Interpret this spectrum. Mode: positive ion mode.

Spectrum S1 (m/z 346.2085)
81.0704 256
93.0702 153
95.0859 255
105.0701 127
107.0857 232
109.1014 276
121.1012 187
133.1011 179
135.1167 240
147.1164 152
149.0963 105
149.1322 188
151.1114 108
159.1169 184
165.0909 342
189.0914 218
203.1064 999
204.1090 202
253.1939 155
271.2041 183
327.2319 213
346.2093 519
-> Fragments with one fitting formula: 159.1169 C12H15+, 149.1322 C11H17+, 135.1167 C10H15+, 121.1012 C9H13+, 109.1014 C8H13+, 107.0857 C8H11+, 95.0859 C7H11+, 81.0704 C6H9+. Retention time: 283 s.

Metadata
Source: Rattus norvegicus
MS platform: Q Exactive
Sample metadata: extract: methanol-water methanol-water (1:1); sleep: ad libitum; material: feces; strain: Sprague Dawley; latitude and longitude as deposited: 42.06 N, 87.67 W; treatment: prebiotic diet (GOS and polydextrose); method: C18 reverse phase, positive mode, Q Exactive; time: time point 4
Project: ONR Primary - Stool and Plasma
Keywords: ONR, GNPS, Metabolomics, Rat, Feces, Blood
